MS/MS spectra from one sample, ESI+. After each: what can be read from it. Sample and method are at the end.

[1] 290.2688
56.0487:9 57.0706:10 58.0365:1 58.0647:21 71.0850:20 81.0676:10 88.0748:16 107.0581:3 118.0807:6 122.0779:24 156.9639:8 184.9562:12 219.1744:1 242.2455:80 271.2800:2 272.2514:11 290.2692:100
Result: The ion is C16H36NO3+. A better scan would help confirm this. Observed at 50.5 min.

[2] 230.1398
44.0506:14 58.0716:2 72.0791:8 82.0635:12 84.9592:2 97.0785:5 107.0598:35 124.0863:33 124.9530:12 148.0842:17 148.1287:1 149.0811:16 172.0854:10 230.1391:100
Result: The ion is C12H16N5+. Class: Diazines. A better scan would help confirm this. Observed at 50.7 min.
Peak formulas, by exact mass: m/z 230.1391 C12H16N5+ (precursor); m/z 149.0811 C7H9N4+ (C5H7N lost); m/z 124.0863 C6H10N3+; m/z 107.0598 C6H7N2+

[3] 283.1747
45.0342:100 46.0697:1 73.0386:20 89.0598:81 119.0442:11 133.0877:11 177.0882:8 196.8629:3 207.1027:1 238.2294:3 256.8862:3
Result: Tentative composition C12H27O7+. The call may need more than this one scan. Observed at 50.8 min.
Peak formulas, by exact mass: m/z 89.0598 C4H9O2+; m/z 45.0342 C2H5O+
Candidates for C12H26O7 [M+H]+, with the chance of each: Hexaethylene glycol, OCCOCCOCCOCCOCCOCCO (55%); not listed (45%)

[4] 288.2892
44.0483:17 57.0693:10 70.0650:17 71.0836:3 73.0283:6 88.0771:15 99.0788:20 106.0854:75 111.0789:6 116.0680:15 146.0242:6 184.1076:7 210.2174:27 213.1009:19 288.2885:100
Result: The ion is C17H38NO2+. Observed at 50.9 min.

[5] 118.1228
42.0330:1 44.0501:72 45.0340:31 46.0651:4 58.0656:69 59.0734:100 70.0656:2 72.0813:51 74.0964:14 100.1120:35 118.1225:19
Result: [M+H]+ of C6H15NO, probably N,N-Diethylethanolamine, CCN(CC)CCO. Class: Organonitrogen compounds. Observed at 51.0 min.
Peak formulas, by exact mass: m/z 118.1225 C6H16NO+ (precursor); m/z 100.1120 C6H14N+ (H2O lost); m/z 74.0964 C4H12N+ (C2H4O lost); m/z 72.0813 C4H10N+ (C2H6O lost); m/z 58.0656 C3H8N+ (C3H8O lost); m/z 46.0651 C2H8N+ (C4H8O lost); m/z 45.0340 C2H5O+ (C4H11N lost); m/z 44.0501 C2H6N+ (C4H10O lost)
Candidates for C6H15NO [M+H]+, with the chance of each: N,N-Diethylethanolamine, CCN(CC)CCO (80%); not listed (20%)

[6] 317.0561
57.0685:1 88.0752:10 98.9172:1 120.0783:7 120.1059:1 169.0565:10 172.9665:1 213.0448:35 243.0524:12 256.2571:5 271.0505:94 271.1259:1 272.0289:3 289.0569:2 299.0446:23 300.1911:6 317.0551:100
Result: Tentative formulas, best first: C10H13N4O6S+ (71% of fragment height). Mass differences fit H2O to 299.0446, CH2O2 to 271.0505. By mass alone: 88.0752 C4H10NO+. Observed at 51.0 min.

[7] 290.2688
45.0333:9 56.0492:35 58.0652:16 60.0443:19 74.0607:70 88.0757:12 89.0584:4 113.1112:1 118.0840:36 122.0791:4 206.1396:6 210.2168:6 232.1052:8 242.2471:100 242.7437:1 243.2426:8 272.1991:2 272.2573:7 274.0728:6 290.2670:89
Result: [M+H]+ of C16H35NO3; a weak lead is N,N-bis(2-hydroxyethyl)dodecan-1-amine oxide, CCCCCCCCCCCC[N+]([O-])(CCO)CCO or something close to it. Class: Organonitrogen compounds. Observed at 51.1 min.
Peak formulas, by exact mass: m/z 290.2670 C16H36NO3+ (precursor); m/z 272.2573 C16H34NO2+ (H2O lost); m/z 242.2471 C15H32NO+ (CH4O2 lost); m/z 88.0757 C4H10NO+; m/z 74.0607 C3H8NO+; m/z 60.0443 C2H6NO+; m/z 58.0652 C3H8N+; m/z 56.0492 C3H6N+; m/z 45.0333 C2H5O+
Candidates for C16H35NO3 [M+H]+, with the chance of each: N,N-bis(2-hydroxyethyl)dodecan-1-amine oxide, CCCCCCCCCCCC[N+]([O-])(CCO)CCO (29%); not listed (71%)

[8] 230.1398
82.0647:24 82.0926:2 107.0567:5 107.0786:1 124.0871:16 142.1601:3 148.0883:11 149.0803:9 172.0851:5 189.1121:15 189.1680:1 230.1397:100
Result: The ion is C12H16N5+. A better scan would help confirm this. Observed at 51.2 min.

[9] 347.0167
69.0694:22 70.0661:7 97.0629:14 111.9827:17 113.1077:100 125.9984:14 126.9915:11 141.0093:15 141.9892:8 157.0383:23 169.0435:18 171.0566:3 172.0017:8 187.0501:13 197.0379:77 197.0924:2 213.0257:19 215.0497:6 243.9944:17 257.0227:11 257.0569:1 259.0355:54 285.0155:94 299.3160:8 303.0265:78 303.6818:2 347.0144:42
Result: Tentative formulas, best first: C9H14N2NaO7P2+ (86% of fragment height). Mass differences fit CO2 to 303.0265. By mass alone: 113.1077 C6H13N2+, 69.0694 C5H9+. Observed at 51.3 min.

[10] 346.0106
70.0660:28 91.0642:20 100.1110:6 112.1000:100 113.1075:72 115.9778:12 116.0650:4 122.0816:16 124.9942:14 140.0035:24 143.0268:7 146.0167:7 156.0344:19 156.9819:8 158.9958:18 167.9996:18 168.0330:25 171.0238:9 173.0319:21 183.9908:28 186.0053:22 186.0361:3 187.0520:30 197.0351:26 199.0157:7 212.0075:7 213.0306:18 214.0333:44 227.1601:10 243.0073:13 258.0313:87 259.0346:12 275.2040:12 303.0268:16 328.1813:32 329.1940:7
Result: By mass alone: 122.0816 C4H12NO3+, 113.1075 C6H13N2+. Observed at 51.3 min.

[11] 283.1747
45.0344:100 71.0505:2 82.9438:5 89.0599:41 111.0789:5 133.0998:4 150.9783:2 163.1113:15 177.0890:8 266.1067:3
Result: [M+H]+ of C12H26O7; best candidate, uncertain: Hexaethylene glycol, OCCOCCOCCOCCOCCOCCO. The call may need more than this one scan. Observed at 51.3 min.
Peak formulas, by exact mass: m/z 163.1113 C11H15O+; m/z 89.0599 C4H9O2+; m/z 45.0344 C2H5O+
Candidates for C12H26O7 [M+H]+, with the chance of each: Hexaethylene glycol, OCCOCCOCCOCCOCCOCCO (59%); not listed (41%)

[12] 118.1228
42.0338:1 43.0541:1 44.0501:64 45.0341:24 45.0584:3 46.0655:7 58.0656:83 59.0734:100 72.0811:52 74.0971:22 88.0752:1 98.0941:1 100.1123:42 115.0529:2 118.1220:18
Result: [M+H]+ of C6H15NO, probably N,N-Diethylethanolamine, CCN(CC)CCO. Class: Organonitrogen compounds. Observed at 51.5 min.
Peak formulas, by exact mass: m/z 118.1220 C6H16NO+ (precursor); m/z 100.1123 C6H14N+ (H2O lost); m/z 74.0971 C4H12N+ (C2H4O lost); m/z 72.0811 C4H10N+ (C2H6O lost); m/z 58.0656 C3H8N+ (C3H8O lost); m/z 46.0655 C2H8N+ (C4H8O lost); m/z 45.0341 C2H5O+ (C4H11N lost); m/z 44.0501 C2H6N+ (C4H10O lost)
Candidates for C6H15NO [M+H]+, with the chance of each: N,N-Diethylethanolamine, CCN(CC)CCO (80%); not listed (20%)

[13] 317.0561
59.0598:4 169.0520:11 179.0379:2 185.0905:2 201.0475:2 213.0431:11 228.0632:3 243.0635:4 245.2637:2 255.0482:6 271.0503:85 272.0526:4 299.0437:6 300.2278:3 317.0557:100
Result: Tentative formulas, best first: C10H13N4O6S+ (72% of fragment height). Mass differences fit CH2O2 to 271.0503. Observed at 51.5 min.

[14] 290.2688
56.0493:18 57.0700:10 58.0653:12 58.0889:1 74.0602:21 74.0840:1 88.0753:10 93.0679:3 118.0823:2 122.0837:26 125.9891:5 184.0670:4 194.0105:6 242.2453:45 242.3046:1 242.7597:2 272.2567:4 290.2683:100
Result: The ion is C16H36NO3+. A better scan would help confirm this. Observed at 51.6 min.

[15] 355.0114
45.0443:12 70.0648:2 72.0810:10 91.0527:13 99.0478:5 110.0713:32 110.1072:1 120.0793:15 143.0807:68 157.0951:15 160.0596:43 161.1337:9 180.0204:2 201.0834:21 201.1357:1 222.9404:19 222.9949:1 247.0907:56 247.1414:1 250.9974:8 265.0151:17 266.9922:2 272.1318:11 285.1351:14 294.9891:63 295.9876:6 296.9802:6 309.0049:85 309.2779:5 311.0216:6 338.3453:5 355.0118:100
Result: Likely formula C14H15BrN2O2S ([M+H]+, ion C14H16BrN2O2S+). A better scan would help confirm this. Observed at 51.9 min.
Peak formulas, by exact mass: m/z 355.0118 C14H16BrN2O2S+ (precursor); m/z 311.0216 C13H16BrN2S+ (CO2 lost); m/z 309.0049 C13H14BrN2S+ (CH2O2 lost); m/z 294.9891 C12H12BrN2S+ (C2H4O2 lost); m/z 247.0907 C13H15N2OS+; m/z 143.0807 C6H11N2O2+; m/z 72.0810 C4H10N+

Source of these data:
Source: Homo sapiens
MS platform: 6545 Q-TOF LC/MS
Dose: 15 uL injection
Study: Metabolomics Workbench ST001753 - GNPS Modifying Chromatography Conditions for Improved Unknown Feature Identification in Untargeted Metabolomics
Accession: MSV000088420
